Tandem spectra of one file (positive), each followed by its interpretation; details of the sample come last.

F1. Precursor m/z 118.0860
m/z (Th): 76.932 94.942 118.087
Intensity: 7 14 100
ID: Ion formula probably C5H12NO2+. A better scan would help confirm this. Retention time: 11.6 min.

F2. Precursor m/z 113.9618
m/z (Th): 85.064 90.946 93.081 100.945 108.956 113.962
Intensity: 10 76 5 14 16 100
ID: Likely inorganic or metal-containing ion. A better scan would help confirm this. Confidence 0.60. Retention time: 11.9 min.

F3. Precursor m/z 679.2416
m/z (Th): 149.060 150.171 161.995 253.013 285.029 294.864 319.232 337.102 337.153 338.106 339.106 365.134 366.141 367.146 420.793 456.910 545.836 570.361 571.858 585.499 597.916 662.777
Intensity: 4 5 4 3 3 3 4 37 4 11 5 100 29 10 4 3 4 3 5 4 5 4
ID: Likely formula C35H34N8O5S ([M+H]+, ion C35H35N8O5S+). A better scan would help confirm this. Confidence 0.71. Retention time: 12.2 min.
Possible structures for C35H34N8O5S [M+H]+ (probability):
- [C-]#[N+]C(=Cc1cc2c(s1)-c1ccc(N(C)CCOC(=O)NCc3ccc(COc4nc(N)nc5nc[nH]c45)cc3)cc1C2(C)C)C(=O)OC: 0.28
- COC(=O)C(C#N)=Cc1cc2c(s1)-c1ccc(N(C)CCOC(=O)NCc3ccc(COc4nc(N)nc5nc[nH]c45)cc3)cc1C2(C)C: 0.15
- other: 0.57

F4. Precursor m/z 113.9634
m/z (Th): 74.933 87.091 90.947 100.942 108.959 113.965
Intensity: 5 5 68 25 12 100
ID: Probably not a sample metabolite as such: iron adduct ion, FeC2H4NO+. Confidence 0.96. Retention time: 12.0 min.

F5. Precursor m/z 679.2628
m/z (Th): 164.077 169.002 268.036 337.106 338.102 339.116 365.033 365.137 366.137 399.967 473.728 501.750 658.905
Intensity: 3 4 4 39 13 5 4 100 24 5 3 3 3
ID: Ranked ion formulas (unconfirmed): C37H40N2NaO9+ (65% of fragment height). Retention time: 12.2 min.

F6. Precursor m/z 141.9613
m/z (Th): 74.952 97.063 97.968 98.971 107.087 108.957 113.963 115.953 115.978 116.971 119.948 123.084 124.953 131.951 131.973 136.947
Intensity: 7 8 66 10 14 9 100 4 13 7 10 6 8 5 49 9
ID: Likely inorganic or metal-containing ion. Confidence 0.80. Retention time: 12.0 min.

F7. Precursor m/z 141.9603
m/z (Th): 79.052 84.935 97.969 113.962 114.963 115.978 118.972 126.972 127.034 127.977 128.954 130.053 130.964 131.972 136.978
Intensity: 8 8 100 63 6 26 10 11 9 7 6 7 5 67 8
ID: Likely inorganic or metal-containing ion. Confidence 0.80. Retention time: 12.1 min.

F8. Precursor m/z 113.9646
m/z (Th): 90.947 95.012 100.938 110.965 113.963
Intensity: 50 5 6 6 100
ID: Probably not a sample metabolite as such: iron adduct ion, FeC2H4NO+. A better scan would help confirm this. Confidence 0.94. Retention time: 12.2 min.

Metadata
Sample origin: Homo sapiens
Acquired on: maXis
Run details: material: feces
Dataset: Danone fermentation study
Tags: fecal, fermentation, fermented foods
Repository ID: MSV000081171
